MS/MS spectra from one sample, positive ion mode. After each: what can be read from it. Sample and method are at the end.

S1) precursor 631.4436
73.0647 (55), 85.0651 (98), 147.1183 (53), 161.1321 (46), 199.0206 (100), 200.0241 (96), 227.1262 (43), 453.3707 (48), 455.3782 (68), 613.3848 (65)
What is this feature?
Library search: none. Formula: undetermined. Fragments with one fitting formula: 161.1321 C12H17+.

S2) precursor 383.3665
62.0602 (46), 81.0700 (97, C6H9+), 83.0859 (74, C6H11+), 109.1016 (61, C8H13+), 147.1166 (100, C11H15+), 149.1311 (61, C11H17+), 161.1297 (72), 175.1494 (62), 189.1628 (48, C14H21+), 383.3675 (83, precursor)
Identity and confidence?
Tentative composition C28H47+. Confidence 0.57.

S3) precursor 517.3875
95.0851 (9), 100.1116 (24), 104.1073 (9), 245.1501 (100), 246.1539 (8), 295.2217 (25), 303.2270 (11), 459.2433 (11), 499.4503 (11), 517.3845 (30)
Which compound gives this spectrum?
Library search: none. Formula: undetermined. Fragments with one fitting formula: 104.1073 C5H14NO+, 100.1116 C6H14N+, 95.0851 C7H11+.

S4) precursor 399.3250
57.0701 (59, C4H9+), 71.0865 (44, C5H11+), 83.0860 (65, C6H11+), 121.0643 (39, C8H9O+), 125.1319 (32, C9H17+), 131.0833 (55), 149.0953 (29, C10H13O+), 269.1854 (32), 381.3159 (35, C27H41O+ loss of H2O), 399.3224 (100, precursor)
Best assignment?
Tentative composition C27H43O2+. Confidence 0.87.
Possible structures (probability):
  Calcitriol, C=C1C(=CC=C2CCCC3(C)C2CCC3C(C)CCCC(C)(C)O)CC(O)CC1O as [M+H-H2O]+ 0.23
  Secalciferol, C=C1CCC(O)CC1=CC=C1CCCC2(C)C1CCC2C(C)CCC(O)C(C)(C)O as [M+H-H2O]+ 0.14
  C=C1CCC(O)C(O)C1=CC=C1CCCC2(C)C1CCC2C(C)CCCC(C)(C)O as [M+H-H2O]+ 0.11
  Tacalcitol, C=C1C(=CC=C2CCCC3(C)C2CCC3C(C)CCC(O)C(C)C)CC(O)CC1O as [M+H-H2O]+ 0.09
  9,10-seco-5,7,10(19),22-cholestatetraene-1,3-diol, C=C1C(=CC=C2CCCC3(C)C2CCC3C(C)C=CCC(C)C)CC(O)CC1O as [M+H]+ 0.08
  not listed 0.35

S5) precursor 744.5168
46.0667 (9), 47.0673 (6), 104.1068 (24, C5H14NO+), 184.0719 (66, C5H15NO4P+), 186.0717 (6), 359.2135 (5), 369.3434 (7), 561.4526 (6, C35H61O5+), 685.4346 (14), 744.5120 (100, precursor)
Which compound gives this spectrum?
Probably PC 32:3;O, C40H74NO9P, as [M+H]+. Confidence 0.74.

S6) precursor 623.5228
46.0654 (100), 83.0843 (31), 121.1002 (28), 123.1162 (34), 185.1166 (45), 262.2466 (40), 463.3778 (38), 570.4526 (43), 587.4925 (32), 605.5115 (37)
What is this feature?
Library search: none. Formula: undetermined. Losses from the precursor: H2O to 605.5115. Fragments with one fitting formula: 123.1162 C9H15+, 83.0843 C6H11+, 46.0654 C2H8N+.

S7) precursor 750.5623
88.1132 (9), 184.0732 (100, C5H15NO4P+), 185.0752 (19), 258.1069 (8), 310.3029 (10), 512.3365 (7, C24H51NO8P+), 589.9039 (13), 674.1200 (9), 683.5043 (15, C39H72O7P+ loss of CH9NO2), 750.5642 (77, precursor)
What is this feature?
Tentatively the lipid LPC 32:1;O2 (C40H80NO9P, [M+H]+). Confidence 0.57.

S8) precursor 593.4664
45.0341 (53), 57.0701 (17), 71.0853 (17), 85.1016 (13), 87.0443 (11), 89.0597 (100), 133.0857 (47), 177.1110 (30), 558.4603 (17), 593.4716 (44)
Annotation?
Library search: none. Formula: undetermined. Fragments with one fitting formula: 89.0597 C4H9O2+, 87.0443 C4H7O2+, 85.1016 C6H13+, 71.0853 C5H11+, 57.0701 C4H9+, 45.0341 C2H5O+. Often a marker: 89.0597 (polyethylene glycol unit); isomers are possible.

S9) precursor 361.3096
67.0544 (82, C5H7+), 81.0695 (27, C6H9+), 83.0850 (31, C6H11+), 95.0860 (49, C7H11+), 109.0996 (23), 121.1001 (97, C9H13+), 135.1157 (61, C10H15+), 177.1630 (51, C13H21+), 191.1763 (25), 361.3070 (100, precursor)
Annotation?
Probably FA 24:4, C24H40O2, as [M+H]+. Confidence 0.79.

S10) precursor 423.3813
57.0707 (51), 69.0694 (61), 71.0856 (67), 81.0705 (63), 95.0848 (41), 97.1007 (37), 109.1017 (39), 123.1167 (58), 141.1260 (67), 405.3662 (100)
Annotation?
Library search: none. Formula: undetermined. Fragments with one fitting formula: 123.1167 C9H15+, 109.1017 C8H13+, 97.1007 C7H13+, 81.0705 C6H9+, 71.0856 C5H11+, 69.0694 C5H9+, 57.0707 C4H9+.

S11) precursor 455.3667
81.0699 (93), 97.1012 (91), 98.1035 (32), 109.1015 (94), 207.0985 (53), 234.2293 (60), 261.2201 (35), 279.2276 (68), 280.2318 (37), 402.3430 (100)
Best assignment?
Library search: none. Formula: undetermined. Fragments with one fitting formula: 109.1015 C8H13+, 97.1012 C7H13+, 81.0699 C6H9+.

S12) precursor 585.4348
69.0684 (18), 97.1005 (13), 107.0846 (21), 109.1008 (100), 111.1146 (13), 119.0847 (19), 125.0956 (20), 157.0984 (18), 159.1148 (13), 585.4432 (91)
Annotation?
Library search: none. Formula: undetermined. Fragments with one fitting formula: 109.1008 C8H13+, 97.1005 C7H13+.

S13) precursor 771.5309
86.0965 (12, C5H12N+), 184.0723 (100, C5H15NO4P+), 185.0755 (4), 206.0536 (17), 500.4034 (5), 516.4003 (11), 683.4672 (5), 753.5254 (14), 754.5360 (54), 771.5330 (29, precursor)
Best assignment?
Tentative composition C41H76N2O9P+. Confidence 0.72.
Possible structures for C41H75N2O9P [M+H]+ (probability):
  CCCCCCCCCCCC=CC(O)C(COP(=O)([O-])OCC[N+](C)(C)C)NC(=O)CCCC=CCC1C(=O)CC(O)C1C=CC(O)CCCCC 0.08
  SM(d18:2(4E,14Z)/5-iso PGF2VI), CCCC=CCCCCCCCCC=CC(O)C(COP(=O)([O-])OCC[N+](C)(C)C)NC(=O)CC=CCC1C(O)CC(O)C1C=CC(O)CCCCC 0.03
  not listed 0.89

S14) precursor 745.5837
97.0649 (5, C6H9O+), 124.9984 (3), 146.9814 (5), 184.0723 (100, C5H15NO4P+), 185.0740 (5), 382.2423 (3), 562.4529 (3), 686.4555 (9), 722.4423 (4), 745.5789 (22, precursor)
Identity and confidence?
Ion C41H82N2O7P+, likely [M+H]+ of C41H81N2O7P; structure open. Confidence 0.88.

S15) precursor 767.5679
131.0846 (7, C10H11+), 184.0735 (51, C5H15NO4P+), 185.0750 (8), 239.0440 (9), 550.4489 (7), 584.4974 (11), 608.5064 (11), 621.0867 (8), 708.4885 (16), 767.5641 (100, precursor)
What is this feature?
Tentatively the lipid SM 38:5;O3 (C43H79N2O7P, [M+H]+). Confidence 0.60.

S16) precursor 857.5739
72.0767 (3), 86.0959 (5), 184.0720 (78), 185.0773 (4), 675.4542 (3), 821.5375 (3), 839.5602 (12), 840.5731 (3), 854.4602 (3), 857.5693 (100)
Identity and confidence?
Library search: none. Formula: undetermined. Losses from the precursor: H2O to 839.5602. Fragments with one fitting formula: 86.0959 C5H12N+.

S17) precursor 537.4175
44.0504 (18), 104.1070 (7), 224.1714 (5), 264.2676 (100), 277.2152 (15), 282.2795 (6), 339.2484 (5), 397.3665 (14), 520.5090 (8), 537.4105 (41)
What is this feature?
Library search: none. Formula: undetermined. Fragments with one fitting formula: 104.1070 C5H14NO+, 44.0504 C2H6N+.

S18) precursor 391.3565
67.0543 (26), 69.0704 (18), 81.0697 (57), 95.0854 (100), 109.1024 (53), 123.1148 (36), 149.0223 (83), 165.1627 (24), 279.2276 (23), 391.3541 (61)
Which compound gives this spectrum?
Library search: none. Formula: undetermined. Fragments with one fitting formula: 95.0854 C7H11+, 81.0697 C6H9+, 69.0704 C5H9+, 67.0543 C5H7+.

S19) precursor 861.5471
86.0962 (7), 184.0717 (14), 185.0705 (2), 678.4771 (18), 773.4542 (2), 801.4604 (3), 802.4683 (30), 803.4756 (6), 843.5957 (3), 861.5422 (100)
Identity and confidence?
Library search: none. Formula: undetermined. Losses from the precursor: C3H9N to 802.4683. Fragments with one fitting formula: 86.0962 C5H12N+.

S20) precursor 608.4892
95.0852 (15, C7H11+), 141.0181 (8, C6H5O4+), 167.0704 (31, C9H11O3+), 184.0729 (11, C9H12O4+•), 259.2046 (8, C18H27O+), 261.2168 (8), 279.2289 (24), 433.3648 (100, C28H49O3+), 573.4561 (8), 608.4873 (15, precursor)
Identity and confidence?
Tentative composition C36H66NO6+. A better scan would help confirm this. Confidence 0.79.

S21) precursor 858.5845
104.1069 (6, C5H14NO+), 184.0721 (65, C5H15NO4P+), 185.0755 (5), 209.1459 (4), 516.4786 (5, C34H62NO2+), 570.2345 (4), 779.5255 (4), 799.4691 (9), 822.5895 (4), 858.5808 (100, precursor)
Annotation?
Ion C46H85NO11P+, likely [M+H]+ of C46H84NO11P; structure open. Confidence 0.83.
Possible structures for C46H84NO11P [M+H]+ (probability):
  CCCCCCCCCCCCCCCCCC(=O)OC(COC(=O)CCCC=CCC1C(O)CC(=O)C1C=CC(O)CCCCC)COP(=O)([O-])OCC[N+](C)(C)C 0.05
  CCCCCCCCCCCCCCCCCC(=O)OCC(COP(=O)([O-])OCC[N+](C)(C)C)OC(=O)CCCC=CCC1C(O)CC(=O)C1C=CC(O)CCCCC 0.05
  CCCCCCCCC=CCCCCCCC=COC(COC(=O)CCCCC(=O)CC1C(O)CC(O)C1C=CC(O)CCCCC)COP(=O)([O-])OCC[N+](C)(C)C 0.04
  CCC=CCC(C=CC1C2CC(OO2)C1CC=CCCCC(=O)OC(COCCCCCCCCCCCCCCCCCC)COP(=O)([O-])OCC[N+](C)(C)C)OO 0.04
  not listed 0.82

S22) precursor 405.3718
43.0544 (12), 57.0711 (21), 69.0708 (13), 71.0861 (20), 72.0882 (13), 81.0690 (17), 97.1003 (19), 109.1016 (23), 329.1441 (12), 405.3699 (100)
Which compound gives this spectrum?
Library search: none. Formula: undetermined. Fragments with one fitting formula: 109.1016 C8H13+, 97.1003 C7H13+, 71.0861 C5H11+, 69.0708 C5H9+, 43.0544 C3H7+.

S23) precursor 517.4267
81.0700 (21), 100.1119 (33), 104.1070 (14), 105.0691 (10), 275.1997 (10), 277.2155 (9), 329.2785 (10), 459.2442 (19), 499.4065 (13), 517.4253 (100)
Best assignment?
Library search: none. Formula: undetermined. Fragments with one fitting formula: 104.1070 C5H14NO+, 100.1119 C6H14N+, 81.0700 C6H9+. Often a marker: 104.1070 (choline); isomers are possible.

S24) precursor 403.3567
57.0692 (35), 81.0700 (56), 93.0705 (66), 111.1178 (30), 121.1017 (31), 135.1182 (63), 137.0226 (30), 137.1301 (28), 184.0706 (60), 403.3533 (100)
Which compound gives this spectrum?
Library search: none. Formula: undetermined. Fragments with one fitting formula: 121.1017 C9H13+, 111.1178 C8H15+, 93.0705 C7H9+, 81.0700 C6H9+, 57.0692 C4H9+.

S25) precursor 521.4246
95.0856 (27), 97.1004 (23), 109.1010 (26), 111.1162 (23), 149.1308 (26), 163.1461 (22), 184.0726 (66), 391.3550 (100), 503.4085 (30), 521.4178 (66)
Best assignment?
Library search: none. Formula: undetermined. Fragments with one fitting formula: 111.1162 C8H15+, 109.1010 C8H13+, 97.1004 C7H13+, 95.0856 C7H11+.

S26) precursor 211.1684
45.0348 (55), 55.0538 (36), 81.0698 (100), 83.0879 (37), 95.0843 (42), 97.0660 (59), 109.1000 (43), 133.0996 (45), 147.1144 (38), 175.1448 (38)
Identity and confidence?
Tentative composition C13H23O2+. A better scan would help confirm this.

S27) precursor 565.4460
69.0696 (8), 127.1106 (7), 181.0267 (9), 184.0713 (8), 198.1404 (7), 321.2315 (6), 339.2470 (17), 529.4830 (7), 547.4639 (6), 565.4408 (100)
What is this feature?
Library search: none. Formula: undetermined. Fragments with one fitting formula: 69.0696 C5H9+.

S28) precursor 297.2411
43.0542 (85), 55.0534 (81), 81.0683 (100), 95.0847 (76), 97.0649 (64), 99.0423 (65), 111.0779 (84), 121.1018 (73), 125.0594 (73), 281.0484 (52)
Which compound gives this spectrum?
Tentative composition C18H33O3+. Some main peaks are unassigned, so the spectrum may be mixed.

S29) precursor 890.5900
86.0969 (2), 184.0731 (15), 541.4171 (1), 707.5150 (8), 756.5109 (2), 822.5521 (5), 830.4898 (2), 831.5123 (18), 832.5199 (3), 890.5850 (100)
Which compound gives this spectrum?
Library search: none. Formula: undetermined. Losses from the precursor: C3H9N to 831.5123. Fragments with one fitting formula: 86.0969 C5H12N+.

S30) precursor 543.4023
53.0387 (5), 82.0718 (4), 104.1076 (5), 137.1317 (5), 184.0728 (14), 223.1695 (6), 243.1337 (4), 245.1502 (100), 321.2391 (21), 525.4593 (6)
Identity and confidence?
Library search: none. Formula: undetermined. Fragments with one fitting formula: 104.1076 C5H14NO+, 53.0387 C4H5+.

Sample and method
Source: Homo sapiens
Mass spectrometer: 6545 Q-TOF LC/MS
Study: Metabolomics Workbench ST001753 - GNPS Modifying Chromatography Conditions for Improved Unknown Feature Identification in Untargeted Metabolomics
Tags: GNPS
